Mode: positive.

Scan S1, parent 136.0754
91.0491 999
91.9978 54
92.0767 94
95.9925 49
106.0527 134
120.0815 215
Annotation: The ion is C8H10NO+. This scan alone may not settle the call. Some main peaks are unassigned, so the spectrum may be mixed. Eluted at 2670 s.

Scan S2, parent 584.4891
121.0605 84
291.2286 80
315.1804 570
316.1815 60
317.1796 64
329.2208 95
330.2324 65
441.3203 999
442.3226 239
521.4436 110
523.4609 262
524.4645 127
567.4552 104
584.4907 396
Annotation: Best ion formula, uncertain: C34H66NO6+. Eluted at 2095 s.
Peak assignments: 584.4907: C34H66NO6+ (precursor); 441.3203: C25H45O6+; 315.1804: C16H27O6+

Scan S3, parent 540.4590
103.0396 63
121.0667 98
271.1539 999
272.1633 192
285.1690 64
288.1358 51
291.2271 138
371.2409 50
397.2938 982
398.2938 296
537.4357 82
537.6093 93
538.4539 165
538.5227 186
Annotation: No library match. Formula candidates: C32H62NO5+, score 0.11. Eluted at 2099 s.

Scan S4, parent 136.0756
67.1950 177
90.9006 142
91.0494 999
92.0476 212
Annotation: The ion is C8H10NO+. This scan alone may not settle the call. Some main peaks are unassigned, so the spectrum may be mixed. Eluted at 2435 s.

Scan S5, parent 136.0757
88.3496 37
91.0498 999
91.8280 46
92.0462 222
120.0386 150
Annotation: The ion is C8H10NO+. Some main peaks are unassigned, so the spectrum may be mixed. Eluted at 2700 s.

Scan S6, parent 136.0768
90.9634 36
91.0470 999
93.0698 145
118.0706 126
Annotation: The ion is C8H10NO+. This scan alone may not settle the call. Some main peaks are unassigned, so the spectrum may be mixed. Eluted at 2445 s.

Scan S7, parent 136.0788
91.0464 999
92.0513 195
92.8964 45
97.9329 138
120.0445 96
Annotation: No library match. Formula candidates: C5H14NOS+, score 0.18. Eluted at 2515 s.

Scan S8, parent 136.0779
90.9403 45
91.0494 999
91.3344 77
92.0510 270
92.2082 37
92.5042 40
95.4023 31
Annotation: The ion is C8H10NO+. This scan alone may not settle the call. Some main peaks are unassigned, so the spectrum may be mixed. Eluted at 2547 s.

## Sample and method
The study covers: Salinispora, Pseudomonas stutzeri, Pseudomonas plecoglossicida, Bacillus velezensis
Mass spectrometer: micrOTOF-Q II
Preparation in this study: Cultivation in A1 liquid medium, ethyl acetate extraction, LC-MS on micrOTOF-Q II.
Material: culture extract
Medium: A1 liquid medium
Extract: ethyl acetate
Dataset: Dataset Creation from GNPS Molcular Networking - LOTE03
Keywords: Marine, Bacteria
Repository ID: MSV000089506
